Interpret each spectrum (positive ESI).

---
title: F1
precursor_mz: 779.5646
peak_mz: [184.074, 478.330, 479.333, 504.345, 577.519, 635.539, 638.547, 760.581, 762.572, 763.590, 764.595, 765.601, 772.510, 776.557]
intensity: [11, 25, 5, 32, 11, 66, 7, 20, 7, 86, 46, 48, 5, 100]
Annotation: Ion formula probably C44H80N2O7P+. Another ion of the same compound would help confirm this. Some main peaks are unassigned, so the spectrum may be mixed. tR 407 s.

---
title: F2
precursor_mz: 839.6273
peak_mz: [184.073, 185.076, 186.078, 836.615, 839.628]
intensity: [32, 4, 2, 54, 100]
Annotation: Ion formula probably C47H88N2O8P+. tR 420 s.

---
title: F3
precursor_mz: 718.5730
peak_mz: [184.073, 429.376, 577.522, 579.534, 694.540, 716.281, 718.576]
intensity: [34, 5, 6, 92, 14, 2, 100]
ann: ["C5H15NO4P+", null, "C37H69O4+", "C37H71O4+", null, null, "precursor"]
Annotation: Ion C40H81NO7P+, likely [M+H]+ of C40H80NO7P; structure open. A better scan would help confirm this. tR 424 s.

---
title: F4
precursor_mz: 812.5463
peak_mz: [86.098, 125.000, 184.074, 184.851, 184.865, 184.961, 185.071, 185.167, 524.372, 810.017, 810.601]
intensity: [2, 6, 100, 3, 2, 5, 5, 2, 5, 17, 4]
ann: [null, "C2H6O4P+", "C5H15NO4P+", null, null, null, null, null, "C26H55NO7P+", null, null]
Annotation: A weak lead: PC 36:5;O2, C44H78NO10P, [M+H]+. tR 430 s.

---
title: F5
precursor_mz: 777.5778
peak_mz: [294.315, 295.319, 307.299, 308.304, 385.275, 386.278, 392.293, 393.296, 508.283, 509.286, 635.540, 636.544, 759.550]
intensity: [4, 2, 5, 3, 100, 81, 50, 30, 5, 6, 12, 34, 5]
ann: [null, null, "C21H39O+", null, "C25H37O3+", null, "C24H40O4+•", null, null, null, null, null, null]
Annotation: Ion formula probably C46H82O7P+. Another ion of the same compound would help confirm this. tR 435 s.

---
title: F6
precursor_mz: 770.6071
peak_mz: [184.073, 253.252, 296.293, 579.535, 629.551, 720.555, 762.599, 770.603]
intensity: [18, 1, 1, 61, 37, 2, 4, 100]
ann: ["C5H15NO4P+", null, null, "C37H71O4+", "C41H73O4+", null, null, "precursor"]
Annotation: A weak lead: PC O-36:3, C44H85NO7P, [M]+. tR 438 s.

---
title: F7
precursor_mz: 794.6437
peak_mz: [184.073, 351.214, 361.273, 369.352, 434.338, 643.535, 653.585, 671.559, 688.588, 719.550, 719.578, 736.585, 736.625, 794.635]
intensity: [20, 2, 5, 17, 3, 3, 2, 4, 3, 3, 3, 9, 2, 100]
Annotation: Ion formula probably C45H90NNaO6P+. Another ion of the same compound would help confirm this. tR 487 s.

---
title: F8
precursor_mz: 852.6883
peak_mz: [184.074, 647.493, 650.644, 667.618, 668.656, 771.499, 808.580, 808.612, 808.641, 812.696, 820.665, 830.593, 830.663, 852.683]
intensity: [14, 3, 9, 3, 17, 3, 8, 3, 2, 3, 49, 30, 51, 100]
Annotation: Ion formula probably C48H95NNaO9+. Another ion of the same compound would help confirm this. tR 495 s.

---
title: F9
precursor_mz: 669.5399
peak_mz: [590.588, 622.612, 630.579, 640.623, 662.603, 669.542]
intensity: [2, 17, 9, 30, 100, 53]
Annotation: Reads as inorganic or metal-containing ion. A better scan would help confirm this. tR 496 s.

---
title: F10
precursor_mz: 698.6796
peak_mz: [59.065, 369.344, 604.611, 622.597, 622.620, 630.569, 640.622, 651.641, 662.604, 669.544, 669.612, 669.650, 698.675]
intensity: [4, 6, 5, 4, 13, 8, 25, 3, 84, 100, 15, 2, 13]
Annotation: Reads as inorganic or metal-containing ion. tR 496 s.

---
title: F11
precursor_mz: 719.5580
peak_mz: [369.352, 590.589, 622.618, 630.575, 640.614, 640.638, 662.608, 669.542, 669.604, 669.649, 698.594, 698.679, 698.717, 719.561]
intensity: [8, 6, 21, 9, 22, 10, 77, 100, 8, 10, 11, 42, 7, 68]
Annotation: Ion formula probably C45H76NaO5+. Another ion of the same compound would help confirm this. Some main peaks are unassigned, so the spectrum may be mixed. tR 496 s.

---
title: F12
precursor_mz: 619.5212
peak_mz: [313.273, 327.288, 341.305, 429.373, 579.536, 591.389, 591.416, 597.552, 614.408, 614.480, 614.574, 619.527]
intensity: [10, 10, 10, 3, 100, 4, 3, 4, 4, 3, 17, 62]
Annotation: Reads as inorganic or metal-containing ion. tR 509 s.

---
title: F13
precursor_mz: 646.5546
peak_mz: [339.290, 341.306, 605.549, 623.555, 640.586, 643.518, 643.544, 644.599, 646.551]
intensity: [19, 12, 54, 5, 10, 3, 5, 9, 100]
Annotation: Ranked ion formulas (unconfirmed): C44H72NO2+ (55% of fragment height). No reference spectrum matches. tR 511 s.

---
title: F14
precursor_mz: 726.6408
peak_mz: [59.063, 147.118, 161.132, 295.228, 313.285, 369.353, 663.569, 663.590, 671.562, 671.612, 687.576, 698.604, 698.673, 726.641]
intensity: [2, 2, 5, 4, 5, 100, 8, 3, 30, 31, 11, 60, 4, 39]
ann: [null, null, "C12H17+", "C18H31O3+", null, "C27H45+", "C45H75O3+ (C2H9NO lost)", null, null, null, null, "C45H80NO4+ (C2H4 lost)", null, "precursor"]
Annotation: Ion formula probably C47H84NO4+. tR 516 s.

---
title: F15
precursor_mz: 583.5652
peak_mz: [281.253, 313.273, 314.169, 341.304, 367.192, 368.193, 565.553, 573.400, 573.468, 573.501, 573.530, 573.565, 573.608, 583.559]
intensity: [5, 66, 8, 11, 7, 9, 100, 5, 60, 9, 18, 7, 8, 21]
ann: [null, "C19H37O3+", null, "C21H41O3+", null, null, "C37H73O3+ (H2O lost)", null, null, null, null, null, null, null]
Annotation: Ion formula probably C37H75O4+. tR 534 s.

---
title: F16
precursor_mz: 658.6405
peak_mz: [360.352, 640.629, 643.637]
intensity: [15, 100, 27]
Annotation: Reads as inorganic or metal-containing ion. tR 557 s.

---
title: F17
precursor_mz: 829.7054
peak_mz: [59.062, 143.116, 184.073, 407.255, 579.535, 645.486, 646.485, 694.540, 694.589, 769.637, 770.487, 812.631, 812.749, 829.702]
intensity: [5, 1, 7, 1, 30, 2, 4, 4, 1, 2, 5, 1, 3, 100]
ann: [null, null, "C9H12O4+•", null, "C37H71O4+", "C38H65N2O6+", null, null, null, "C49H85O6+ (C2H8N2 lost)", null, null, null, "precursor"]
Annotation: Ion formula probably C51H93N2O6+. Another ion of the same compound would help confirm this. tR 565 s.

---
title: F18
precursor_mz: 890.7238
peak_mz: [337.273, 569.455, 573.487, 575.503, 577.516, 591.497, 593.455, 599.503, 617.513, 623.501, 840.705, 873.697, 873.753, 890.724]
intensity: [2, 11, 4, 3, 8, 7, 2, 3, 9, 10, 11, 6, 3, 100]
ann: ["C21H37O3+", "C37H61O4+", "C37H65O4+", "C37H67O4+", "C37H69O4+", "C37H67O5+", "C39H61O4+", "C39H67O4+", "C39H69O5+", "C41H67O4+", "C53H94NO6+ (C4H2 lost)", "C57H93O6+ (NH3 lost)", null, "precursor"]
Annotation: Ion formula probably C57H96NO6+. tR 583 s.

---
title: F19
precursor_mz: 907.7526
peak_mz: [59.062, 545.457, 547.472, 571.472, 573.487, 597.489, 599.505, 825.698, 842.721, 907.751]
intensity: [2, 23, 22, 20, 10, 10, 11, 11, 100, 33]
ann: [null, null, null, null, null, "C39H65O4+", "C39H67O4+", "C53H93O6+ (C4H6N2 lost)", "C53H96NO6+ (C4H3N lost)", "precursor"]
Annotation: Ion formula probably C57H99N2O6+. Another ion of the same compound would help confirm this. tR 588 s.

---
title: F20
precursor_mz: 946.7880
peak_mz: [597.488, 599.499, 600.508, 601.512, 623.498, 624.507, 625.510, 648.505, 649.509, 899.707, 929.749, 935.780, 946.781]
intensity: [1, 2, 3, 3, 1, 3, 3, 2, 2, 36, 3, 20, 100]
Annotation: The ion is C61H104NO6+. tR 595 s.

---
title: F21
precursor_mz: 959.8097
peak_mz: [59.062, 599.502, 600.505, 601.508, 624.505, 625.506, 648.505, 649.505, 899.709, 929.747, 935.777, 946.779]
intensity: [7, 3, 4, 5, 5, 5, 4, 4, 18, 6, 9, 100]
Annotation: Ion formula probably C61H108NaO6+. Another ion of the same compound would help confirm this. Some main peaks are unassigned, so the spectrum may be mixed. tR 595 s.

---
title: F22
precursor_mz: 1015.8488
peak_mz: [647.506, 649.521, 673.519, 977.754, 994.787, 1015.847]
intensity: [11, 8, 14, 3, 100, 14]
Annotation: Ion formula probably C66H112NO6+. The selected precursor is its M+1 isotope peak. tR 603 s.

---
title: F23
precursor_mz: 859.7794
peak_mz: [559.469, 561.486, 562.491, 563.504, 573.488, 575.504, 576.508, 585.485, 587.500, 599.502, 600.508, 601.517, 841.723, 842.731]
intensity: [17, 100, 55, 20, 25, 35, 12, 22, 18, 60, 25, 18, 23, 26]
ann: ["C36H63O4+", "C36H65O4+", null, "C36H67O4+", "C37H65O4+", "C37H67O4+", null, null, "C38H67O4+", null, "C39H68O4+•", "C39H69O4+", null, null]
Annotation: Ion formula probably C55H103O6+. tR 610 s.

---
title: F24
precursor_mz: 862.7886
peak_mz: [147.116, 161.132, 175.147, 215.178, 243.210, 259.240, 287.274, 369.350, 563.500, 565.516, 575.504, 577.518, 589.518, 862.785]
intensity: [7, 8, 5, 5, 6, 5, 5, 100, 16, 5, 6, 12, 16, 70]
ann: [null, "C12H17+", "C13H19+", "C16H23+", "C18H27+", "C19H31+", "C21H35+", "C27H45+", "C36H67O4+", "C36H69O4+", "C37H67O4+", "C37H69O4+", "C38H69O4+", "precursor"]
Annotation: Ion formula probably C54H104NO6+. tR 635 s.

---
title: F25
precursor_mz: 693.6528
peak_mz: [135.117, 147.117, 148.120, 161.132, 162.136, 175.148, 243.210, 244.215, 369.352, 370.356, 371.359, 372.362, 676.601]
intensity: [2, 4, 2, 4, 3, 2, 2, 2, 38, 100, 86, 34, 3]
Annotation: Ion formula probably C48H85O2+. tR 639 s.

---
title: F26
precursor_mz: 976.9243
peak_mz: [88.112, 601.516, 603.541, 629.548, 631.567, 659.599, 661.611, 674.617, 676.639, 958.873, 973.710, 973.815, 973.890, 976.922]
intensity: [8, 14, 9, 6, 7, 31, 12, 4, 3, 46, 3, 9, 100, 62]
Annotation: Ion formula probably C62H122NO6+. A better scan would help confirm this. Some main peaks are unassigned, so the spectrum may be mixed. tR 669 s.

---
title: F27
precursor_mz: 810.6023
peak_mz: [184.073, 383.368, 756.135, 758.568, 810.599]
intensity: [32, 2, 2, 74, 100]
ann: ["C5H15NO4P+", null, null, "C42H81NO8P+ (C4H4 lost)", "precursor"]
Annotation: Ion formula probably C46H85NO8P+. tR 671 s.

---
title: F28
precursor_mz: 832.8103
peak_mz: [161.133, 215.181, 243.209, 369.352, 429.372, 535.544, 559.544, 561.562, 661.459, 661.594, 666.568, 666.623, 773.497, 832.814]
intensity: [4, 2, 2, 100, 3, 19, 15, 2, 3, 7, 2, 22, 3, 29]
ann: ["C12H17+", null, null, "C27H45+", null, "C36H71O2+", "C38H71O2+", null, null, null, null, null, null, "precursor"]
Annotation: Ion formula probably C54H106NO4+. Another ion of the same compound would help confirm this. tR 676 s.

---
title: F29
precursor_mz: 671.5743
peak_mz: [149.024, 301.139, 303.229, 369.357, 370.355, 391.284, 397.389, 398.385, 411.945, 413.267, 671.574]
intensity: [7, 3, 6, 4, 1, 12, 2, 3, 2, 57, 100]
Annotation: Ion formula probably C45H76NaO2+. Another ion of the same compound would help confirm this. tR 678 s.

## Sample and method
Species: Mus musculus
Run details: material: plasma; time: 10 months; treatment: maternal control diet plus BPA
Data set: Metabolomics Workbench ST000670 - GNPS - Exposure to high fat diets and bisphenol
